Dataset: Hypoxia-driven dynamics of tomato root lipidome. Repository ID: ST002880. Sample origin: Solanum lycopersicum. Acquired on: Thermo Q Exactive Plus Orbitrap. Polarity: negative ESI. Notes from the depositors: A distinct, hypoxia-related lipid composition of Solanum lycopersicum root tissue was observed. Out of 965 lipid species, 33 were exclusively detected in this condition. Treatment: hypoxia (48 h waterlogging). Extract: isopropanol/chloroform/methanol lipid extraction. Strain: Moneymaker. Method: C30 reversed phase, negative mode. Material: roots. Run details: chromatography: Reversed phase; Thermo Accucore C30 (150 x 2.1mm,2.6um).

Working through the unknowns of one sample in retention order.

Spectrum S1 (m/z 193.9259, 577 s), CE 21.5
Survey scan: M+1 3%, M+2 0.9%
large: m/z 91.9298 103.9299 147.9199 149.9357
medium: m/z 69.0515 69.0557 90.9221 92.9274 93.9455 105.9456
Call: Likely inorganic or metal-containing ion.

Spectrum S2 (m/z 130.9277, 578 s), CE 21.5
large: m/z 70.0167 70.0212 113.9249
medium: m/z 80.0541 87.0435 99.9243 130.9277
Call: Likely inorganic or metal-containing ion.

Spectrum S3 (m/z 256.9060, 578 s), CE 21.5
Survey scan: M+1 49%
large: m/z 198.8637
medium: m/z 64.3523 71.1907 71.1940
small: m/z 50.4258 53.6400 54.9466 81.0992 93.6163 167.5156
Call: Likely inorganic or metal-containing ion. This scan alone may not settle the call.

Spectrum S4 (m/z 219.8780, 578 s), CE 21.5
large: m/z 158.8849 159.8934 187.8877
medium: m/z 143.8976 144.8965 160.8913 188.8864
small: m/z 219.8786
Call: Likely inorganic or metal-containing ion.

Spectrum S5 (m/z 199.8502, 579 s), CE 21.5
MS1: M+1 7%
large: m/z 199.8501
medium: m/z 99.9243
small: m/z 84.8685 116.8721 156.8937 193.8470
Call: Likely inorganic or metal-containing ion.

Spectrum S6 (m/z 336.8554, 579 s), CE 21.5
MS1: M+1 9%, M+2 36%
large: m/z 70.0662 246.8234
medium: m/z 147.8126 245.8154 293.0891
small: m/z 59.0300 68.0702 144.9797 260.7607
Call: Likely inorganic or metal-containing ion.

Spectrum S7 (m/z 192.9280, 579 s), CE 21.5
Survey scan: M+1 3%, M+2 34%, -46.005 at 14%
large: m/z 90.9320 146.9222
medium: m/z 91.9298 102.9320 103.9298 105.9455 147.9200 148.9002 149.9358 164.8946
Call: Likely inorganic or metal-containing ion.

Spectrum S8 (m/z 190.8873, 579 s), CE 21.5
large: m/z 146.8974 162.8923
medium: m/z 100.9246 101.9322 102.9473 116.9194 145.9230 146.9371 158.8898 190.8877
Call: Likely inorganic or metal-containing ion.

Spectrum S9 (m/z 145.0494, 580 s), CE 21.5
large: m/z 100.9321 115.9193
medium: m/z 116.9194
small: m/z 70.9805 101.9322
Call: Likely inorganic or metal-containing ion. The spectrum may be mixed.

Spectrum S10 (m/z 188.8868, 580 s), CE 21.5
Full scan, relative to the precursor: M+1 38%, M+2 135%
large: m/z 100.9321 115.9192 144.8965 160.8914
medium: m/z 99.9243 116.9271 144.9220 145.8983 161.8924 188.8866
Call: Likely inorganic or metal-containing ion.

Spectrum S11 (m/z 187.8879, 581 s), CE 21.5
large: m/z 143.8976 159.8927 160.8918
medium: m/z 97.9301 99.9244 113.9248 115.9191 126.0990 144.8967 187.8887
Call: Likely inorganic or metal-containing ion.

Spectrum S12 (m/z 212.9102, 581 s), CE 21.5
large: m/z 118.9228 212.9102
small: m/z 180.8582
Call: Likely inorganic or metal-containing ion.

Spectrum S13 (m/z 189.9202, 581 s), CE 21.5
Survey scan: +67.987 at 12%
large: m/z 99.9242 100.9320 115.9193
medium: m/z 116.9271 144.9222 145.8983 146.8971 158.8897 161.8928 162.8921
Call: Likely inorganic or metal-containing ion.

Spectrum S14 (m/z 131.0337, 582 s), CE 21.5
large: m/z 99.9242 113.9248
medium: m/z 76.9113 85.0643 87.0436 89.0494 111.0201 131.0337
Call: No annotation. The spectrum may be mixed.

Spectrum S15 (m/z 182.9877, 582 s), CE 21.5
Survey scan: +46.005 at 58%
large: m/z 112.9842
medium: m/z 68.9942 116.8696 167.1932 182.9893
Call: Likely inorganic or metal-containing ion.

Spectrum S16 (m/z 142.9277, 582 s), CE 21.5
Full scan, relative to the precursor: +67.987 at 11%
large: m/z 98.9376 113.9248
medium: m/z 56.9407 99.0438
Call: Likely inorganic or metal-containing ion.

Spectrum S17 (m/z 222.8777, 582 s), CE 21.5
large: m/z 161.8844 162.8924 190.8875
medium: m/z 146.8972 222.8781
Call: Likely inorganic or metal-containing ion.

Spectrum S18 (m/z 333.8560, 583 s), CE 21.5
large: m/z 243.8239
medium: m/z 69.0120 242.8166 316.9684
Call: Likely inorganic or metal-containing ion. This scan alone may not settle the call.

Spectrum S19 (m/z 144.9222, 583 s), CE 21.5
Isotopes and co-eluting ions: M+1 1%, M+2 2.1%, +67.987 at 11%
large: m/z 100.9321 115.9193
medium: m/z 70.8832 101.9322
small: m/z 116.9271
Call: Likely inorganic or metal-containing ion.

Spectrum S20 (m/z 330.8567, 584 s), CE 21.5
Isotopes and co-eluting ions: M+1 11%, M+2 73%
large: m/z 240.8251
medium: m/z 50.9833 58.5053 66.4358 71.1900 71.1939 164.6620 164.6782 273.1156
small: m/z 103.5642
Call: Likely inorganic or metal-containing ion. This scan alone may not settle the call.

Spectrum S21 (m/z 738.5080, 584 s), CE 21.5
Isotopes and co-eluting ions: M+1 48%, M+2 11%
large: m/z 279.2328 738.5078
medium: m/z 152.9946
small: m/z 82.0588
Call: C41H73NO8P-; most likely C41H74NO8P as [M-H]-. No structure assigned. Class: Glycerophospholipids.
Candidates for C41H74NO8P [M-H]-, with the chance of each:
- LNAPE 18:2/N-18:2, CCCCCC=CCC=CCCCCCCCC(=O)NCCOP(=O)(O)OCC(O)COC(=O)CCCCCCCC=CCC=CCCCCC 0.30
- not listed 0.70
Peaks:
- m/z 738.5078 C41H73NO8P- (precursor)
- m/z 279.2328 C18H31O2-

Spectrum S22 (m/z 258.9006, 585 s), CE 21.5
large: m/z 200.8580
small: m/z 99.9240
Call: Likely inorganic or metal-containing ion. This scan alone may not settle the call.

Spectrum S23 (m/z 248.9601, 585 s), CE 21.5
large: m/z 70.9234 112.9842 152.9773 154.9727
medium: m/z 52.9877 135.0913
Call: Likely inorganic or metal-containing ion.

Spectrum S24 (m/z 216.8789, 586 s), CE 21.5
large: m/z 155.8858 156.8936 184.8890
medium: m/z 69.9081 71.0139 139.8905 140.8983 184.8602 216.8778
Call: Likely inorganic or metal-containing ion.

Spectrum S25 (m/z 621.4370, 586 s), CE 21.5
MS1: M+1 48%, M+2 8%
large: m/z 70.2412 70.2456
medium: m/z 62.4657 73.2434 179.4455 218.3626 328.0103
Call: Ion formula probably C36H61O8-. This scan alone may not settle the call. Much of the strong signal is not assigned to this ion.

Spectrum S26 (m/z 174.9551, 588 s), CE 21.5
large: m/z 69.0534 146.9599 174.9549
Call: Likely inorganic or metal-containing ion. This scan alone may not settle the call.

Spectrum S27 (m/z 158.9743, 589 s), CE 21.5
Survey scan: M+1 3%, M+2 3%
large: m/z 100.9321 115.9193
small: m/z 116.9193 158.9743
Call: Likely inorganic or metal-containing ion.

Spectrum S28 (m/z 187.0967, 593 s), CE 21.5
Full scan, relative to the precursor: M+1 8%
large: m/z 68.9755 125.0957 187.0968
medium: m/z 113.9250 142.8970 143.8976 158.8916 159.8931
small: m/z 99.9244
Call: Likely inorganic or metal-containing ion. This scan alone may not settle the call.

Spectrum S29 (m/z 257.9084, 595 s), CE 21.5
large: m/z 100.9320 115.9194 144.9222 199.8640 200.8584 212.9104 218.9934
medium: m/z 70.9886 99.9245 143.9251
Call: Likely inorganic or metal-containing ion.

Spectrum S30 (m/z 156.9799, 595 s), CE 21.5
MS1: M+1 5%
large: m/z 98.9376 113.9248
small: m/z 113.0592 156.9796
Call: Likely inorganic or metal-containing ion.

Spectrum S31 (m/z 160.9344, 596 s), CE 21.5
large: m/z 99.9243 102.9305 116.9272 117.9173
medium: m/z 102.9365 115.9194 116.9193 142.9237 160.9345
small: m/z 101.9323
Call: Likely inorganic or metal-containing ion. The spectrum may be mixed.

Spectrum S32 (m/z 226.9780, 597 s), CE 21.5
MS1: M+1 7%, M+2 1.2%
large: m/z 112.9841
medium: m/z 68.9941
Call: Likely inorganic or metal-containing ion. This scan alone may not settle the call.

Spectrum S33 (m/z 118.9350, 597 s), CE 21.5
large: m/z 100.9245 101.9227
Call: Likely inorganic or metal-containing ion. This scan alone may not settle the call. The spectrum may be mixed.

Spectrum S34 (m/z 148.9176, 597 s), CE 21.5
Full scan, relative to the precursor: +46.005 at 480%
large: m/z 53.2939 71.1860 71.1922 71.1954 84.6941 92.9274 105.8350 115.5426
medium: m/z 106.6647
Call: Likely inorganic or metal-containing ion. This scan alone may not settle the call.
